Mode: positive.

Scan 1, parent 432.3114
high (>40%) | 105.070 [C8H9+] / 306.205 [C18H28NO3+]
mid (10-40%) | 288.195 [C18H26NO2+] / 307.209 / 432.317
low (<10%) | 95.086 / 254.215 / 273.230 / 293.226 / 294.229 / 306.172 [C17H24NO4+] / 345.140 / 363.149 / 414.304 / 415.219
Result: C26H42NO4+; most likely C26H41NO4 as [M+H]+. No structure assigned. Estimated probability 0.73. Eluted at 4.3 min.

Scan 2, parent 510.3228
high (>40%) | 510.321 [C28H48NO5S+ (precursor)]
low (<10%) | 81.071 [C6H9+] / 83.086 [C6H11+] / 91.055 [C7H7+] / 93.071 [C7H9+] / 95.086 [C7H11+] / 105.071 [C8H9+] / 107.086 [C8H11+] / 109.065 [C7H9O+] / 119.087 / 121.066 / 165.130 / 275.200 [C18H27O2+] / 338.174 / 349.238 [C21H33O4+] / 350.244 [C21H34O4+•] / 352.190 / 353.201 [C19H31NO3S+•] / 377.237 [C19H37O5S+] / 381.270 [C22H39NO2S+•] / 382.270 / 462.172
Result: Tentative composition C28H48NO5S+. This scan alone may not settle the call. Estimated probability 0.76. Eluted at 4.4 min.

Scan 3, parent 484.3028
high (>40%) | 342.204 [C19H29NNaO3+]
mid (10-40%) | 343.207 / 484.303 [C27H43NNaO5+ (precursor)]
low (<10%) | 81.071 [C6H9+] / 325.127 / 363.149 / 387.224 / 397.209 / 415.212 / 433.229 / 451.242 / 466.293 [C27H41NNaO4+]
Result: Tentative composition C27H43NNaO5+. Another ion of the same compound would help confirm this. Estimated probability 0.70. Eluted at 4.4 min.

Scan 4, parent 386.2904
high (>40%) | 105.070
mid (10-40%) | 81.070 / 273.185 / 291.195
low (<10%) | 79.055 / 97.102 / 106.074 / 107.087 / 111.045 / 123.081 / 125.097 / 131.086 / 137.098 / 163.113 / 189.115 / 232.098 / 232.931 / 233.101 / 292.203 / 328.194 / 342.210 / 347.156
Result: Candidate ion formulas, none certain: C21H40NO5+ (score 0.59, explains 68%). Under C21H40NO5+: fragments: 291.195 C18H27O3+, 273.185 C18H25O2+, 123.081 C8H11O+, 111.045 C6H7O2+, 107.087 C8H11+, 105.070 C8H9+, 97.102 C7H13+, 81.070 C6H9+, 79.055 C6H7+. Eluted at 4.4 min.

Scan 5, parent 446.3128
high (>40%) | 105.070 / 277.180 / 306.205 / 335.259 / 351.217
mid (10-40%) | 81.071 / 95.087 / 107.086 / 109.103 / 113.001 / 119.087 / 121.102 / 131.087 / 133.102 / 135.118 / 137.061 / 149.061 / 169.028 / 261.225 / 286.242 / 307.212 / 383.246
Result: By mass alone: 135.118 C10H15+, 121.102 C9H13+, 107.086 C8H11+, 105.070 C8H9+, 95.087 C7H11+, 81.071 C6H9+. Eluted at 4.7 min.

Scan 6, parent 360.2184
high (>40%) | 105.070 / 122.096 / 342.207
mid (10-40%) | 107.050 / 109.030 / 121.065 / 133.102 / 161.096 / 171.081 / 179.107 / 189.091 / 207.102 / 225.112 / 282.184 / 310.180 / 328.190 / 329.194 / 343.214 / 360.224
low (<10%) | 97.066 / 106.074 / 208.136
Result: Neutral losses: H2O to 342.207. By mass alone: 133.102 C10H13+, 122.096 C8H12N+, 105.070 C8H9+, 97.066 C6H9O+. Eluted at 4.7 min.

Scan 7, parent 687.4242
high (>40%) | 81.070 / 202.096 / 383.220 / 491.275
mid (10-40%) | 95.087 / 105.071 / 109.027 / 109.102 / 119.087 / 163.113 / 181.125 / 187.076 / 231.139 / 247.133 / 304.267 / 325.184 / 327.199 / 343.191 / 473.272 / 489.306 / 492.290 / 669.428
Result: By mass alone: 109.102 C8H13+, 81.070 C6H9+. Eluted at 5.3 min.

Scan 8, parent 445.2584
high (>40%) | 81.070 [C6H9+] / 83.049 [C5H7O+] / 93.070 [C7H9+] / 95.086 [C7H11+] / 113.000 / 135.117 [C10H15+] / 153.055 [C8H9O3+] / 169.026 / 177.127 [C12H17O+] / 335.258 / 389.209
mid (10-40%) | 105.070 [C8H9+] / 107.049 [C7H7O+] / 107.086 [C8H11+] / 109.101 [C8H13+] / 131.086 [C10H11+] / 133.101 [C10H13+] / 134.982 / 149.133 [C11H17+] / 159.117 [C12H15+] / 189.091 [C12H13O2+] / 318.300
Result: Tentative composition C26H37O6+. Estimated probability 0.57. Eluted at 5.3 min.

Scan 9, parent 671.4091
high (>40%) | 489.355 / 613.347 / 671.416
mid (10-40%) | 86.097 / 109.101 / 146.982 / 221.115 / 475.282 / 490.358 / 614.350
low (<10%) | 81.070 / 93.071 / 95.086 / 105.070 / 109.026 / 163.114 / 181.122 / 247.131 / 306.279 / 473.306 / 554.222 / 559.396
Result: By mass alone: 109.101 C8H13+, 105.070 C8H9+, 95.086 C7H11+, 93.071 C7H9+, 86.097 C5H12N+, 81.070 C6H9+. Often a marker: 86.097 (leucine or isoleucine immonium); isomers are possible. Eluted at 5.5 min.

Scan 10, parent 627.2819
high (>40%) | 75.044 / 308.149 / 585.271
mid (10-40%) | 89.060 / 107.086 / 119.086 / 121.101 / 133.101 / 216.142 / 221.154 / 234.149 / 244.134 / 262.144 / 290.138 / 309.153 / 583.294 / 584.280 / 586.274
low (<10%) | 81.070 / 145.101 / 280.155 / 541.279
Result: Neutral losses: C2H2O to 585.271, CO2 to 583.294. By mass alone: 145.101 C11H13+, 133.101 C10H13+, 121.101 C9H13+, 119.086 C9H11+, 107.086 C8H11+, 89.060 C4H9O2+, 81.070 C6H9+, 75.044 C3H7O2+. Often a marker: 89.060 (polyethylene glycol unit); isomers are possible. Eluted at 5.7 min.

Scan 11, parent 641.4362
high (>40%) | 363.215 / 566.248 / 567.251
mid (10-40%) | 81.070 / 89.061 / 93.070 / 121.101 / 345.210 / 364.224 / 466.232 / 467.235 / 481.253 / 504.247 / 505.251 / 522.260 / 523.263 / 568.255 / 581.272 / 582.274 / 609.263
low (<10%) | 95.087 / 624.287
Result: Tentative composition C37H62NaO7+. This scan alone may not settle the call. Eluted at 5.8 min.

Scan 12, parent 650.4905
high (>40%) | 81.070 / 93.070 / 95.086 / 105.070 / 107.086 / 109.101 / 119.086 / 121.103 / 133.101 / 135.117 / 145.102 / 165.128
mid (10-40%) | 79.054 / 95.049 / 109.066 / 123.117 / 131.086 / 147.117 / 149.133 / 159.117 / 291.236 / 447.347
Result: By mass alone: 165.128 C11H17O+, 159.117 C12H15+, 149.133 C11H17+, 147.117 C11H15+, 145.102 C11H13+, 135.117 C10H15+, 133.101 C10H13+, 131.086 C10H11+, 123.117 C9H15+, 119.086 C9H11+, 109.101 C8H13+, 107.086 C8H11+, 105.070 C8H9+, 95.086 C7H11+, 93.070 C7H9+, 81.070 C6H9+, 79.054 C6H7+. Eluted at 5.9 min.

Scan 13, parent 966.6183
high (>40%) | 259.169 [C17H23O2+]
mid (10-40%) | 203.106 [C13H15O2+] / 260.172 / 404.197
low (<10%) | 219.175 [C15H23O+] / 259.144 / 372.171 / 390.180 / 391.192 / 405.200 / 623.262 / 637.274
Result: C56H90NO8P2+; most likely C28H43O4P as [2M+NH4]+. No structure assigned. Another ion of the same compound would help confirm this. Estimated probability 0.73. Eluted at 5.9 min.

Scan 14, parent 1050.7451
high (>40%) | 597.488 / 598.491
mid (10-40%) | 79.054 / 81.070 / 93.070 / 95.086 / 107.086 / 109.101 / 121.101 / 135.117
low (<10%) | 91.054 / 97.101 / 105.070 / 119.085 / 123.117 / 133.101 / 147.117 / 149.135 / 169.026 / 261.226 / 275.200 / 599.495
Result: By mass alone: 147.117 C11H15+, 135.117 C10H15+, 133.101 C10H13+, 123.117 C9H15+, 121.101 C9H13+, 119.085 C9H11+, 109.101 C8H13+, 107.086 C8H11+, 105.070 C8H9+, 97.101 C7H13+, 95.086 C7H11+, 93.070 C7H9+, 91.054 C7H7+, 81.070 C6H9+, 79.054 C6H7+. Eluted at 6.0 min.

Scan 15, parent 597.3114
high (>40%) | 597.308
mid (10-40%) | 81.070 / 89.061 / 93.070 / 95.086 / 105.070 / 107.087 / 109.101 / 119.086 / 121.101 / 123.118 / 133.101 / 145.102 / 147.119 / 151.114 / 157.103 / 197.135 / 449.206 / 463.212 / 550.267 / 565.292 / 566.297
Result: By mass alone: 145.102 C11H13+, 133.101 C10H13+, 121.101 C9H13+, 119.086 C9H11+, 109.101 C8H13+, 105.070 C8H9+, 95.086 C7H11+, 93.070 C7H9+, 89.061 C4H9O2+, 81.070 C6H9+. Often a marker: 89.061 (polyethylene glycol unit); isomers are possible. Eluted at 6.0 min.

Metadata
Source: Zea mays with Bacillus subtilis
MS platform: Q-Exactive
Preparation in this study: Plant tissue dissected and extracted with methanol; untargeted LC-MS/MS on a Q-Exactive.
Treatment: Bacillus subtilis inoculation
Extract: methanol
Material: corn plant tissue
Study: Corn-Bacillus Interaction V
